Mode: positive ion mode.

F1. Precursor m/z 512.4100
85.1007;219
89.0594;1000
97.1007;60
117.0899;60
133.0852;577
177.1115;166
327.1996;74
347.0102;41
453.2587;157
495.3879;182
Fragments with one fitting formula: 133.0852 C6H13O3+, 97.1007 C7H13+, 89.0594 C4H9O2+, 85.1007 C6H13+. Formula: undetermined. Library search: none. tR 652 s.

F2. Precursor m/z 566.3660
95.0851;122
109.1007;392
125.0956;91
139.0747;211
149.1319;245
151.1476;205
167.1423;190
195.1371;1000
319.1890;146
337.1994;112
Ion formula probably C31H52NO8+. tR 652 s.
Peak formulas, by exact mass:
m/z 95.0851 C7H11+
m/z 109.1007 C8H13+
m/z 125.0956 C8H13O+
m/z 139.0747 C8H11O2+
m/z 149.1319 C11H17+
m/z 151.1476 C11H19+
m/z 167.1423 C11H19O+
m/z 195.1371 C12H19O2+
m/z 319.1890 C19H27O4+
m/z 337.1994 C19H29O5+

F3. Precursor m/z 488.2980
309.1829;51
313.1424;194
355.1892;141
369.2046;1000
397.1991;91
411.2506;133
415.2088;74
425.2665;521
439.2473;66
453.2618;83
Ion formula probably C28H42NO6+. tR 653 s.
Peak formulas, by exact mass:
m/z 309.1829 C21H25O2+ (C7H17NO4 lost)
m/z 313.1424 C19H21O4+ (C9H21NO2 lost)
m/z 355.1892 C22H27O4+ (C6H15NO2 lost)
m/z 369.2046 C23H29O4+ (C5H13NO2 lost)
m/z 411.2506 C26H35O4+ (C2H7NO2 lost)
m/z 415.2088 C24H31O6+ (C4H11N lost)
m/z 425.2665 C27H37O4+ (CH5NO2 lost)
m/z 439.2473 C27H35O5+ (CH7NO lost)
m/z 453.2618 C28H37O5+ (H2O + NH3 lost)

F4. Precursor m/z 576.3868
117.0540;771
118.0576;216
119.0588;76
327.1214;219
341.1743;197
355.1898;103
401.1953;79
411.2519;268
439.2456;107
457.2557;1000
Fragments with one fitting formula: 117.0540 C5H9O3+. Formula: undetermined. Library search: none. tR 655 s.

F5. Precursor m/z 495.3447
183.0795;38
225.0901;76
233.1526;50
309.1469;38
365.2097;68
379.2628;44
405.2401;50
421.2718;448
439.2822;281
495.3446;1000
Ion formula probably C32H47O4+. tR 657 s.
Peak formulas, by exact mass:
m/z 183.0795 C13H11O+
m/z 225.0901 C15H13O2+
m/z 233.1526 C15H21O2+
m/z 309.1469 C20H21O3+ (C12H26O lost)
m/z 365.2097 C24H29O3+ (C8H18O lost)
m/z 379.2628 C26H35O2+ (C6H12O2 lost)
m/z 421.2718 C28H37O3+ (C4H10O lost)
m/z 439.2822 C28H39O4+ (C4H8 lost)
m/z 495.3446 precursor

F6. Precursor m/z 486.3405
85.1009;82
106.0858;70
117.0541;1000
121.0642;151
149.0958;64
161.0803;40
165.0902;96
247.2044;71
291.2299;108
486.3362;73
[M+NH4]+ of C26H44O7; a weak lead is CCCCCCCCCc1ccc(OCCOCCOCCOCCOCC(=O)OC)cc1 or something close to it. tR 658 s.
Peak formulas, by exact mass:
m/z 85.1009 C6H13+
m/z 117.0541 C5H9O3+
m/z 121.0642 C8H9O+
m/z 149.0958 C10H13O+
m/z 165.0902 C10H13O2+
m/z 247.2044 C17H27O+
m/z 291.2299 C19H31O2+ (C7H17NO5 lost)
m/z 486.3362 precursor

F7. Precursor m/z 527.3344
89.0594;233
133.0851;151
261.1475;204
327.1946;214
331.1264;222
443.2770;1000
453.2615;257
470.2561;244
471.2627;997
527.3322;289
Ion formula probably C32H47O6+. tR 661 s.
Peak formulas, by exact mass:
m/z 261.1475 C16H21O3+
m/z 327.1946 C21H27O3+
m/z 443.2770 C27H39O5+ (C5H8O lost)
m/z 453.2615 C28H37O5+ (C4H10O lost)
m/z 527.3322 precursor

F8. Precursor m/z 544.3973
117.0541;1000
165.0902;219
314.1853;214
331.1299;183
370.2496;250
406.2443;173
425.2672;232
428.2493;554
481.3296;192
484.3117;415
Ion formula probably C33H54NO5+. tR 661 s.
Peak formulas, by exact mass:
m/z 117.0541 C5H9O3+
m/z 165.0902 C10H13O2+
m/z 314.1853 C20H26O3+•
m/z 370.2496 C24H34O3+•
m/z 481.3296 C31H45O4+ (C2H9NO lost)

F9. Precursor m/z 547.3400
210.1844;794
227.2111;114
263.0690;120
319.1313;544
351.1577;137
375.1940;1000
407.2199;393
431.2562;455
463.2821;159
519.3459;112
Ion formula probably C35H47O5+. Another ion of the same compound would help confirm this. tR 663 s.
Peak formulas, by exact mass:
m/z 263.0690 C17H11O3+
m/z 319.1313 C21H19O3+
m/z 351.1577 C22H23O4+ (C13H24O lost)
m/z 375.1940 C25H27O3+ (C10H20O2 lost)
m/z 407.2199 C26H31O4+ (C9H16O lost)
m/z 431.2562 C29H35O3+ (C6H12O2 lost)
m/z 463.2821 C30H39O4+ (C5H8O lost)
m/z 519.3459 C34H47O4+ (CO lost)

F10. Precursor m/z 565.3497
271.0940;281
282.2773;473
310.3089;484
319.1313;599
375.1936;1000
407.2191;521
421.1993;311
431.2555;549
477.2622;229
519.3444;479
Ion formula probably C35H49O6+. tR 663 s.
Peak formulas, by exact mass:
m/z 319.1313 C21H19O3+
m/z 375.1936 C25H27O3+ (C10H22O3 lost)
m/z 407.2191 C26H31O4+ (C9H18O2 lost)
m/z 421.1993 C26H29O5+ (C9H20O lost)
m/z 431.2555 C29H35O3+ (C6H14O3 lost)
m/z 477.2622 C30H37O5+ (C5H12O lost)
m/z 519.3444 C34H47O4+ (CH2O2 lost)

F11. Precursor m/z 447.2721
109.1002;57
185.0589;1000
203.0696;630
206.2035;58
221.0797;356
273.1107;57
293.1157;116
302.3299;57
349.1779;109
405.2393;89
Ion formula probably C26H39O6+. Likely class: Prenol lipids. tR 663 s.
Peak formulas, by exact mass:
m/z 109.1002 C8H13+
m/z 185.0589 C12H9O2+
m/z 203.0696 C12H11O3+
m/z 221.0797 C12H13O4+
m/z 273.1107 C16H17O4+ (C10H22O2 lost)
m/z 349.1779 C23H25O3+ (C3H14O3 lost)

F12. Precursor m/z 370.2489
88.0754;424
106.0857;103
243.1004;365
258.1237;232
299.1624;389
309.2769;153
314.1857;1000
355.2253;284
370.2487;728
Neutral losses: C4H8 to 314.1857. Fragments with one fitting formula: 106.0857 C4H12NO2+, 88.0754 C4H10NO+. Formula candidates: C20H37NO3P+ (score 0.17, explains 98%). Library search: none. tR 663 s.

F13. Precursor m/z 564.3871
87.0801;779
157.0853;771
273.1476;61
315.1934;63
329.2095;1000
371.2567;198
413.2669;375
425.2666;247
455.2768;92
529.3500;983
Ion formula probably C32H54NO7+. tR 666 s.
Peak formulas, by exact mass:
m/z 87.0801 C5H11O+
m/z 157.0853 C8H13O3+
m/z 273.1476 C17H21O3+
m/z 315.1934 C20H27O3+
m/z 329.2095 C21H29O3+
m/z 371.2567 C24H35O3+ (C8H19NO4 lost)
m/z 529.3500 C32H49O6+ (H2O + NH3 lost)

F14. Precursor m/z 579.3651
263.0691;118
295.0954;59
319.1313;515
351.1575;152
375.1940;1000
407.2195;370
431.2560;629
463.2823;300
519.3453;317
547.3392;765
Ion formula probably C36H51O6+. tR 667 s.
Candidates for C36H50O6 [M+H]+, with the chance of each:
COC(=O)C(C=C1C=C(C(C)(C)C)C(=O)C(C(C)(C)C)=C1)C(C=C1C=C(C(C)(C)C)C(=O)C(C(C)(C)C)=C1)C(=O)OC: 22%
not listed: 78%
Peak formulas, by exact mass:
m/z 263.0691 C17H11O3+
m/z 295.0954 C18H15O4+
m/z 319.1313 C21H19O3+
m/z 351.1575 C22H23O4+
m/z 375.1940 C25H27O3+
m/z 407.2195 C26H31O4+ (C10H20O2 lost)
m/z 431.2560 C29H35O3+ (C7H16O3 lost)
m/z 463.2823 C30H39O4+ (C6H12O2 lost)
m/z 519.3453 C34H47O4+ (C2H4O2 lost)
m/z 547.3392 C35H47O5+ (CH4O lost)

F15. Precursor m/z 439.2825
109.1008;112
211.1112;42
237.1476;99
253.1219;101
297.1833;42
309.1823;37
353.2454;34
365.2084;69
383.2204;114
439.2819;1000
Ion formula probably C28H39O4+. tR 674 s.
Peak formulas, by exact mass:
m/z 109.1008 C8H13+
m/z 211.1112 C15H15O+
m/z 237.1476 C14H21O3+
m/z 253.1219 C17H17O2+ (C11H22O2 lost)
m/z 297.1833 C20H25O2+ (C8H14O2 lost)
m/z 353.2454 C24H33O2+ (C4H6O2 lost)
m/z 365.2084 C24H29O3+ (C4H10O lost)
m/z 383.2204 C24H31O4+ (C4H8 lost)
m/z 439.2819 precursor

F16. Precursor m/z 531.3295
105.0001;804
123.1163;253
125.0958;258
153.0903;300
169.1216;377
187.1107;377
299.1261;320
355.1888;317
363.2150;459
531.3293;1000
Ion formula probably C31H47O7+. tR 675 s.
Peak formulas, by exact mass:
m/z 123.1163 C9H15+
m/z 125.0958 C8H13O+
m/z 153.0903 C9H13O2+
m/z 169.1216 C10H17O2+
m/z 187.1107 C13H15O+
m/z 299.1261 C18H19O4+
m/z 355.1888 C22H27O4+ (C9H20O3 lost)
m/z 363.2150 C21H31O5+ (C10H16O2 lost)
m/z 531.3293 precursor

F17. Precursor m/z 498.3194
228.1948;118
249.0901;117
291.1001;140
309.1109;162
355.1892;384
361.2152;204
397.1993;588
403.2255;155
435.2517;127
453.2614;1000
Ion formula probably C30H44NO5+. tR 676 s.
Peak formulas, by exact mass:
m/z 228.1948 C13H26NO2+
m/z 249.0901 C17H13O2+
m/z 355.1892 C22H27O4+ (C8H17NO lost)
m/z 397.1993 C24H29O5+ (C6H15N lost)
m/z 403.2255 C27H31O3+ (C3H13NO2 lost)
m/z 435.2517 C28H35O4+ (C2H9NO lost)
m/z 453.2614 C28H37O5+ (C2H7N lost)

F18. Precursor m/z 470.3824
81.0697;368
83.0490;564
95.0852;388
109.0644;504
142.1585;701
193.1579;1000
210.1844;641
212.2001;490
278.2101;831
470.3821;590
Ion formula probably C27H52NO5+. A better scan would help confirm this. tR 680 s.
Peak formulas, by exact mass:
m/z 81.0697 C6H9+
m/z 83.0490 C5H7O+
m/z 95.0852 C7H11+
m/z 109.0644 C7H9O+
m/z 193.1579 C13H21O+
m/z 210.1844 C13H24NO+
m/z 212.2001 C13H26NO+
m/z 470.3821 precursor

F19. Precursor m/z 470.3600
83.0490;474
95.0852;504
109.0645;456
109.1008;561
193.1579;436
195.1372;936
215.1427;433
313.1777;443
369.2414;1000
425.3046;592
Formula candidates: C30H48NO3+ (score 0.71, explains 100%). Assuming C30H48NO3+: main product ions: 425.3046 C28H41O3+, 369.2414 C24H33O3+, 313.1777 C20H25O3+, 215.1427 C15H19O+, 195.1372 C12H19O2+, 193.1579 C13H21O+, 109.1008 C8H13+, 109.0645 C7H9O+, 95.0852 C7H11+, 83.0490 C5H7O+. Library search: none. tR 682 s.

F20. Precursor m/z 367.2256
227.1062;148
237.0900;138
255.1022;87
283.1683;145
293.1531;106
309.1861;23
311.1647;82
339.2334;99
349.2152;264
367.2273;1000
Neutral losses: H2O to 349.2152. Formula candidates: C24H31O3+ (score 0.97, explains 48%). Assuming C24H31O3+: main product ions: 349.2152 C24H29O2+, 293.1531 C20H21O2+, 283.1683 C19H23O2+, 237.0900 C16H13O2+, 227.1062 C15H15O2+. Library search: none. tR 683 s.

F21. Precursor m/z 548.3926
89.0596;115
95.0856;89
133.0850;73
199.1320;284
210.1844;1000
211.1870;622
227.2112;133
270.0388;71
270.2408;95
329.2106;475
Fragments with one fitting formula: 133.0850 C6H13O3+, 95.0856 C7H11+, 89.0596 C4H9O2+. Formula: undetermined. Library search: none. tR 684 s.

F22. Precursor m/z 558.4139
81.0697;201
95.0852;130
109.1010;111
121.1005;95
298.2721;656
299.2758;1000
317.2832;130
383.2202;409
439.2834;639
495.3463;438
Fragments with one fitting formula: 121.1005 C9H13+, 109.1010 C8H13+, 95.0852 C7H11+, 81.0697 C6H9+. Formula: undetermined. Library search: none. tR 684 s.

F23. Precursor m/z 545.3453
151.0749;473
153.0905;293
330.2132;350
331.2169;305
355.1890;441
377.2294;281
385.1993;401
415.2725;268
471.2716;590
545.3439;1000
Ion formula probably C32H49O7+. tR 692 s.
Peak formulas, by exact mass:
m/z 151.0749 C9H11O2+
m/z 153.0905 C9H13O2+
m/z 355.1890 C22H27O4+ (C10H22O3 lost)
m/z 377.2294 C22H33O5+ (C10H16O2 lost)
m/z 385.1993 C23H29O5+ (C9H20O2 lost)
m/z 471.2716 C28H39O6+ (C4H10O lost)
m/z 545.3439 precursor

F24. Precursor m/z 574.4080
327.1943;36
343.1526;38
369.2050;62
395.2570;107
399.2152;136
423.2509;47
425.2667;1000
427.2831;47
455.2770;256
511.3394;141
Ion formula probably C34H56NO6+. Much of the strong signal is not assigned to this ion. tR 695 s.

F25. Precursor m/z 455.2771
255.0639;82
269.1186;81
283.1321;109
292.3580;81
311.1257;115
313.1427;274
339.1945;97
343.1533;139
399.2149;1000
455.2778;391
Neutral losses: C4H8 to 399.2149. Formula candidates: C28H39O5+ (score 0.89, explains 66%). Assuming C28H39O5+: fragment formulas: 399.2149 C24H31O5+, 343.1533 C20H23O5+, 339.1945 C22H27O3+, 313.1427 C19H21O4+, 311.1257 C19H19O4+, 283.1321 C18H19O3+, 255.0639 C15H11O4+. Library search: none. tR 697 s.

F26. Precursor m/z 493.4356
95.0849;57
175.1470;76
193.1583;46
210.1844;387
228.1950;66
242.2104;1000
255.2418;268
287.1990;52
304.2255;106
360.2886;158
Fragments with one fitting formula: 95.0849 C7H11+. Formula candidates: C30H57N2O3+ (score 0.23, explains 76%). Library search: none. tR 698 s.

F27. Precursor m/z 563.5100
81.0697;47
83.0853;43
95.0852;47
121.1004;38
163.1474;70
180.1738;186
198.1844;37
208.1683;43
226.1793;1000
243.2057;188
Ion formula probably C35H67N2O3+. tR 704 s.
Candidates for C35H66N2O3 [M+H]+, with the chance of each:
CCCCCCCCC=CCCCCCCCCCCCC(=O)NC(=O)CCCCCCCCCCCC(N)=O (in silico): 18%
not listed: 82%
Peak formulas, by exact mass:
m/z 81.0697 C6H9+
m/z 83.0853 C6H11+
m/z 95.0852 C7H11+
m/z 163.1474 C12H19+
m/z 180.1738 C12H22N+
m/z 208.1683 C13H22NO+
m/z 226.1793 C13H24NO2+
m/z 243.2057 C13H27N2O2+

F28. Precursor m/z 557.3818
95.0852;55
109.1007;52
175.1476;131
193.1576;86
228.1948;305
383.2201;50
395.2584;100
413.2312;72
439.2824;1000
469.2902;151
Ion formula probably C34H53O6+. tR 707 s.
Peak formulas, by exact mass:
m/z 95.0852 C7H11+
m/z 109.1007 C8H13+
m/z 175.1476 C13H19+
m/z 193.1576 C13H21O+
m/z 383.2201 C24H31O4+ (C10H22O2 lost)
m/z 413.2312 C25H33O5+ (C9H20O lost)
m/z 439.2824 C28H39O4+ (C6H14O2 lost)

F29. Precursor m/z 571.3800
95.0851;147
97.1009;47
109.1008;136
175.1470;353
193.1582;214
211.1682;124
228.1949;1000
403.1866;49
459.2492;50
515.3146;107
Fragments with one fitting formula: 109.1008 C8H13+, 95.0851 C7H11+. Formula: undetermined. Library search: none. tR 710 s.

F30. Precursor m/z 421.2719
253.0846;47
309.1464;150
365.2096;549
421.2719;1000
Ion C28H37O3+, likely [M+H]+ of C28H36O3; structure open. tR 712 s.
Peak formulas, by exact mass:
m/z 253.0846 C16H13O3+ (C12H24 lost)
m/z 309.1464 C20H21O3+ (C8H16 lost)
m/z 365.2096 C24H29O3+ (C4H8 lost)
m/z 421.2719 precursor

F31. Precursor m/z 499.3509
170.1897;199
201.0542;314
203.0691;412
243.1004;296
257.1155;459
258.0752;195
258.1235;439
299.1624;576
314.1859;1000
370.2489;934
Ion formula probably C30H47N2O4+. tR 713 s.
Peak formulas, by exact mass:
m/z 170.1897 C11H24N+
m/z 201.0542 C12H9O3+
m/z 203.0691 C12H11O3+
m/z 243.1004 C15H15O3+
m/z 257.1155 C16H17O3+
m/z 258.0752 C14H12NO4+
m/z 258.1235 C16H18O3+•
m/z 299.1624 C19H23O3+
m/z 314.1859 C20H26O3+•
m/z 370.2489 C24H34O3+•

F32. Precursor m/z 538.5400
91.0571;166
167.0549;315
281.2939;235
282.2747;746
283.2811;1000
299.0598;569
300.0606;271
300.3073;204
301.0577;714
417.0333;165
Formula: undetermined. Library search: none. tR 723 s.

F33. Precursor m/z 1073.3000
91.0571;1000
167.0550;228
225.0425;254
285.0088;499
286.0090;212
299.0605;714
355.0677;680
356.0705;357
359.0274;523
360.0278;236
Reads as siloxane background ion. tR 734 s.

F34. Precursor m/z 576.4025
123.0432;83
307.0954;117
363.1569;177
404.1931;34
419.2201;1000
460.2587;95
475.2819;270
Formula candidates: C37H54NO4+ (score 0.82, explains 77%). Assuming C37H54NO4+: fragments: 475.2819 C31H39O4+, 419.2201 C27H31O4+, 363.1569 C23H23O4+, 307.0954 C19H15O4+, 123.0432 C7H7O2+. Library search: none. tR 736 s.

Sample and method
MS platform: Q Exactive
Run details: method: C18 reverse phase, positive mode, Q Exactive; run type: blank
Dataset: Soil DOM
